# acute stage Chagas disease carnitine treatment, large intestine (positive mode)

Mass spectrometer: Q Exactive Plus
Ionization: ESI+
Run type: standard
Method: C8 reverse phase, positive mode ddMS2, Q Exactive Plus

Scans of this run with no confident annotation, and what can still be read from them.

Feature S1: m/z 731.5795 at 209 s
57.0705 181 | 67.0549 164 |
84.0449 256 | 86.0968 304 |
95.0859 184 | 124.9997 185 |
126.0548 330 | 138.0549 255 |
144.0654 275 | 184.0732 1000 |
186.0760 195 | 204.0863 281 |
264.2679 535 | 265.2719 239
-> By mass alone: 144.0654 C6H10NO3+, 138.0549 C7H8NO2+, 126.0548 C6H8NO2+, 95.0859 C7H11+, 86.0968 C5H12N+, 84.0449 C4H6NO+, 67.0549 C5H7+, 57.0705 C4H9+. Often a marker: 84.0449 (glutamate or glutamine fragment); isomers are possible.

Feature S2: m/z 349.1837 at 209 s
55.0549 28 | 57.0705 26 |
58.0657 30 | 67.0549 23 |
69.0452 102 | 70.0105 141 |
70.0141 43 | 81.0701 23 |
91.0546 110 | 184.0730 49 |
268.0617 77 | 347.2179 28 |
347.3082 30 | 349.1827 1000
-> By mass alone: 91.0546 C7H7+, 81.0701 C6H9+, 69.0452 C3H5N2+, 67.0549 C5H7+, 58.0657 C3H8N+, 57.0705 C4H9+. Often a marker: 91.0546 (benzyl or tropylium); isomers are possible.

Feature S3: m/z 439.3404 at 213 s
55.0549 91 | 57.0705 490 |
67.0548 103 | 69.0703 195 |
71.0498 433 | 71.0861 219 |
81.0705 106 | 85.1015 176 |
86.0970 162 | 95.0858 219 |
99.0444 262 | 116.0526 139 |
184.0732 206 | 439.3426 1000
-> By mass alone: 99.0444 C5H7O2+, 95.0858 C7H11+, 86.0970 C5H12N+, 85.1015 C6H13+, 81.0705 C6H9+, 71.0861 C5H11+, 71.0498 C4H7O+, 69.0703 C5H9+, 67.0548 C5H7+, 57.0705 C4H9+, 55.0549 C4H7+.

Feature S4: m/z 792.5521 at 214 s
57.0706 157 C4H9+ | 67.0549 239 C5H7+ |
71.0861 119 C5H11+ | 79.0547 129 C6H7+ |
81.0704 200 C6H9+ | 86.0968 325 C5H12N+ |
91.0546 169 C7H7+ | 95.0859 151 C7H11+ |
125.0000 234 C2H6O4P+ | 184.0733 1000 C5H15NO4P+ |
185.0769 179 | 264.2680 183 |
651.5332 303 | 652.5355 123
-> Best ion formula, uncertain: C45H79NO8P+. Class: Glycerophospholipids. Confidence 0.85.

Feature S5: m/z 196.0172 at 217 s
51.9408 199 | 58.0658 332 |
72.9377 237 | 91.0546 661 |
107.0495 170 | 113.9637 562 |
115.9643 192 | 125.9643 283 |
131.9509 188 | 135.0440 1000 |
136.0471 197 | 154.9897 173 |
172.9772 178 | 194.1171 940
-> By mass alone: 107.0495 C7H7O+, 91.0546 C7H7+. Often a marker: 91.0546 (benzyl or tropylium); isomers are possible.

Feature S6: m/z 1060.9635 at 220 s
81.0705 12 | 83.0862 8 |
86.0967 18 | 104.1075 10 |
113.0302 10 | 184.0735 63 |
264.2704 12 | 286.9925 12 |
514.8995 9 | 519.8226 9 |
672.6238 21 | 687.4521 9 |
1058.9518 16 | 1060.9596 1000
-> By mass alone: 104.1075 C5H14NO+, 86.0967 C5H12N+, 83.0862 C6H11+, 81.0705 C6H9+. Often a marker: 104.1075 (choline); isomers are possible.

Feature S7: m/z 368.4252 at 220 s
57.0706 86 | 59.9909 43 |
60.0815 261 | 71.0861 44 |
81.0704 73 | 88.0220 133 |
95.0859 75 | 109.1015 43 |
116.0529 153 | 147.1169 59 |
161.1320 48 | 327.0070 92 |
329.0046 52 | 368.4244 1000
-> C25H54N+; most likely C25H54N as [M]+. No structure assigned.

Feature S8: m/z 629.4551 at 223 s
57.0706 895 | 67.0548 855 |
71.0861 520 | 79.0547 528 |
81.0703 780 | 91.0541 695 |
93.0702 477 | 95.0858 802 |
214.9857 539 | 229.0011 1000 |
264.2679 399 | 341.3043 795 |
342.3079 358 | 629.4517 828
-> By mass alone: 95.0858 C7H11+, 93.0702 C7H9+, 91.0541 C7H7+, 81.0703 C6H9+, 79.0547 C6H7+, 71.0861 C5H11+, 67.0548 C5H7+. Often a marker: 91.0541 (benzyl or tropylium); isomers are possible.

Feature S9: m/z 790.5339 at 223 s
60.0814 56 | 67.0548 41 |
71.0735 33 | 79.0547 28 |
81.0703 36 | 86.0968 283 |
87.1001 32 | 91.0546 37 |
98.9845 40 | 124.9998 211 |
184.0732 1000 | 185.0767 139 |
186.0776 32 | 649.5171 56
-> By mass alone: 86.0968 C5H12N+, 60.0814 C3H10N+.

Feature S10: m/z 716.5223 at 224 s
55.0549 119 C4H7+ | 57.0706 279 C4H9+ |
67.0548 459 C5H7+ | 69.0705 167 C5H9+ |
71.0861 180 C5H11+ | 79.0548 131 C6H7+ |
81.0704 457 C6H9+ | 83.0860 118 C6H11+ |
95.0859 400 C7H11+ | 109.1014 157 C8H13+ |
184.0733 225 C5H15NO4P+ | 575.5021 1000 |
576.5046 364 | 577.5134 152
-> The ion is C39H75NO8P+. Class: Glycerophospholipids. Confidence 1.00.

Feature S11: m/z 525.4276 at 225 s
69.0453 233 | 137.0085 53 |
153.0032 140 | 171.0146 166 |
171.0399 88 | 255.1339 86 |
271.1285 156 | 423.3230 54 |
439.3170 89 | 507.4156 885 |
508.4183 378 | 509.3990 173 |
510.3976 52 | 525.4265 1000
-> By mass alone: 171.0399 C6H7N2O4+, 69.0453 C3H5N2+.

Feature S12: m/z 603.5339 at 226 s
55.0550 195 C4H7+ | 57.0706 450 C4H9+ |
67.0548 719 C5H7+ | 69.0704 335 C5H9+ |
71.0860 295 C5H11+ | 79.0547 235 C6H7+ |
81.0703 737 C6H9+ | 83.0859 235 C6H11+ |
85.1016 181 C6H13+ | 93.0703 211 C7H9+ |
95.0859 651 C7H11+ | 109.1012 312 C8H13+ |
264.2679 1000 | 603.5341 722 precursor
-> The ion is C39H71O4+. Class: Glycerolipids. Confidence 0.93.

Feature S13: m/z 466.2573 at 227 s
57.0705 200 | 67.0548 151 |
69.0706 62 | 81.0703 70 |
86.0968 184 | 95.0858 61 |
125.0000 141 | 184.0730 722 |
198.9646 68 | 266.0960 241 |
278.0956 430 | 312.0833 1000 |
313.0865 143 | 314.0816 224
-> Best ion formula, uncertain: C21H41NO8P+.

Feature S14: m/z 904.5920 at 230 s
67.0549 645 C5H7+ | 69.0704 304 C5H9+ |
71.0861 337 C5H11+ | 79.0547 376 C6H7+ |
81.0704 636 C6H9+ | 86.0969 319 |
91.0547 514 C7H7+ | 93.0704 396 C7H9+ |
95.0859 633 C7H11+ | 109.1013 260 C8H13+ |
341.3038 378 | 627.5334 1000 |
628.5376 498 | 837.6755 306
-> Best ion formula, uncertain: C47H87NO13P+. Confidence 0.80.

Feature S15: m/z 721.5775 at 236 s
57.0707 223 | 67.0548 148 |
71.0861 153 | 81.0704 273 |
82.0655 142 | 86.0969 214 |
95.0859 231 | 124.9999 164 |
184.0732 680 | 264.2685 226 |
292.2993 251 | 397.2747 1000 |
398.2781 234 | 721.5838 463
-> By mass alone: 95.0859 C7H11+, 86.0969 C5H12N+, 82.0655 C5H8N+, 81.0704 C6H9+, 71.0861 C5H11+, 67.0548 C5H7+.

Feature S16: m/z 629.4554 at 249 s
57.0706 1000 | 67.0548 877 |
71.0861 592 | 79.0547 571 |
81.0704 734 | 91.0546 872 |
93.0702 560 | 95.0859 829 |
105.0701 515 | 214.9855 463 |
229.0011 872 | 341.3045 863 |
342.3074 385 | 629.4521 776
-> By mass alone: 105.0701 C8H9+, 95.0859 C7H11+, 93.0702 C7H9+, 91.0546 C7H7+, 81.0704 C6H9+, 79.0547 C6H7+, 71.0861 C5H11+, 67.0548 C5H7+. Often a marker: 91.0546 (benzyl or tropylium); isomers are possible.

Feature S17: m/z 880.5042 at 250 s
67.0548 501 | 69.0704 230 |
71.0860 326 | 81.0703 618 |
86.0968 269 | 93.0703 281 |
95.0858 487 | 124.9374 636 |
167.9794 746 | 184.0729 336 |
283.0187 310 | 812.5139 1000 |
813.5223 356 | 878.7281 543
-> By mass alone: 95.0858 C7H11+, 93.0703 C7H9+, 86.0968 C5H12N+, 81.0703 C6H9+, 71.0860 C5H11+, 69.0704 C5H9+, 67.0548 C5H7+.

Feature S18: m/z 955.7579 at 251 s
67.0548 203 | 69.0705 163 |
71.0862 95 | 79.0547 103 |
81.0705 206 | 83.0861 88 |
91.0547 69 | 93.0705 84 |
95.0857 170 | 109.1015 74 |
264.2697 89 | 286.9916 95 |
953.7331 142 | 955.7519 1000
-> By mass alone: 109.1015 C8H13+, 95.0857 C7H11+, 93.0705 C7H9+, 91.0547 C7H7+, 83.0861 C6H11+, 81.0705 C6H9+, 79.0547 C6H7+, 71.0862 C5H11+, 69.0705 C5H9+, 67.0548 C5H7+. Often a marker: 91.0547 (benzyl or tropylium); isomers are possible.

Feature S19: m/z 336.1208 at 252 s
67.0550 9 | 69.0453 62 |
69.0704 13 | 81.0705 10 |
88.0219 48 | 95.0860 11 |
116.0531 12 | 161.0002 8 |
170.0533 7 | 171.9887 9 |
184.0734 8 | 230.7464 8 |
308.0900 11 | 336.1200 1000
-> Precursor loses C2H4 to 308.0900. By mass alone: 95.0860 C7H11+, 81.0705 C6H9+, 69.0704 C5H9+, 69.0453 C3H5N2+.

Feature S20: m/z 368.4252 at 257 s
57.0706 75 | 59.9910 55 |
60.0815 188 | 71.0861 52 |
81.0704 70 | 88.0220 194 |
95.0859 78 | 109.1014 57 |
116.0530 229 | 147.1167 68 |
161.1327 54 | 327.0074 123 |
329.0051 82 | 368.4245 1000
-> C25H54N+; most likely C25H54N as [M]+. No structure assigned.

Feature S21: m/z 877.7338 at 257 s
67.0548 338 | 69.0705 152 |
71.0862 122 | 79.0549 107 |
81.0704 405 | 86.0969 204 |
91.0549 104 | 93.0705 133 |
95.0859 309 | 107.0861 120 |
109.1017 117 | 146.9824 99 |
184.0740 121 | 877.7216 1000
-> By mass alone: 109.1017 C8H13+, 107.0861 C8H11+, 95.0859 C7H11+, 93.0705 C7H9+, 91.0549 C7H7+, 86.0969 C5H12N+, 81.0704 C6H9+, 79.0549 C6H7+, 71.0862 C5H11+, 69.0705 C5H9+, 67.0548 C5H7+. Often a marker: 91.0549 (benzyl or tropylium); isomers are possible.

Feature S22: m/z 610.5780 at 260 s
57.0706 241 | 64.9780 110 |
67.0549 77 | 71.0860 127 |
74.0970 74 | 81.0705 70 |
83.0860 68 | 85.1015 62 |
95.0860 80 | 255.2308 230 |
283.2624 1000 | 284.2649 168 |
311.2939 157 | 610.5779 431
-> The ion is C38H76NO4+.

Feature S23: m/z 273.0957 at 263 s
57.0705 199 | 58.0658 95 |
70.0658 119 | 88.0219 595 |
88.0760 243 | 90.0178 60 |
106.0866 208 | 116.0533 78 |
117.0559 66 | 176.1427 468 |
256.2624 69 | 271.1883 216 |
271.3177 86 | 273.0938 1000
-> By mass alone: 106.0866 C4H12NO2+, 88.0760 C4H10NO+, 70.0658 C4H8N+, 58.0658 C3H8N+, 57.0705 C4H9+. Often a marker: 70.0658 (proline immonium); isomers are possible.

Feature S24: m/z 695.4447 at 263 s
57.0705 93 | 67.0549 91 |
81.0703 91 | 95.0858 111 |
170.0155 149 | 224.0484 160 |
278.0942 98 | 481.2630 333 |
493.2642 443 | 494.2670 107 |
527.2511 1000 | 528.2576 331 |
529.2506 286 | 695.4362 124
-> By mass alone: 95.0858 C7H11+, 81.0703 C6H9+, 67.0549 C5H7+, 57.0705 C4H9+.

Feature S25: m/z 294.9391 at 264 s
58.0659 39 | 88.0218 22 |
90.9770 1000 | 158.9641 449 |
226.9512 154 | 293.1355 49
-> Reads as inorganic or metal-containing ion. Confidence 0.80.

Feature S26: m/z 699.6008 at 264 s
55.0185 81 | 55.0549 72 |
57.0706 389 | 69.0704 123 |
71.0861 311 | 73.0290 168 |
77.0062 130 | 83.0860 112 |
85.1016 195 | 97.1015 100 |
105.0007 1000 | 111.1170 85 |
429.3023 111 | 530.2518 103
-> By mass alone: 111.1170 C8H15+, 97.1015 C7H13+, 85.1016 C6H13+, 83.0860 C6H11+, 73.0290 C3H5O2+, 71.0861 C5H11+, 69.0704 C5H9+, 55.0549 C4H7+, 55.0185 C3H3O+.

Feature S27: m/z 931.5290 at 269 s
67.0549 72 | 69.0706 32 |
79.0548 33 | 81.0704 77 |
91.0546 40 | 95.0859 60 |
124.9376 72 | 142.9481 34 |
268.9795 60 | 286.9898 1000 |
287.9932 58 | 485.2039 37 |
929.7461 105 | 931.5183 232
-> By mass alone: 95.0859 C7H11+, 81.0704 C6H9+, 67.0549 C5H7+.

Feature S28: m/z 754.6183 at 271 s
57.0706 97 C4H9+ | 60.0815 163 C3H10N+ |
67.0549 72 C5H7+ | 71.0862 80 C5H11+ |
73.0290 115 C3H5O2+ | 81.0704 89 C6H9+ |
86.0969 82 C5H12N+ | 91.0546 54 C7H7+ |
93.0704 49 C7H9+ | 95.0859 87 C7H11+ |
104.1073 1000 C5H14NO+ | 132.1020 159 C6H14NO2+ |
254.9985 51 | 754.6165 146 precursor
-> Best ion formula, uncertain: C44H84NO8+.

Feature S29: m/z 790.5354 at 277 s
57.0706 208 C4H9+ | 67.0548 228 C5H7+ |
71.0861 132 C5H11+ | 79.0547 135 C6H7+ |
81.0703 202 C6H9+ | 86.0969 256 C5H12N+ |
91.0545 212 C7H7+ | 95.0859 205 C7H11+ |
120.9662 573 | 124.9998 210 |
164.0081 458 C2H8NNaO4P+ | 184.0732 1000 |
649.5161 270 C41H70NaO4+ (C2H8NO4P lost) | 651.5330 327
-> Best ion formula, uncertain: C43H78NNaO8P+. Class: Glycerophospholipids. Confidence 0.58.
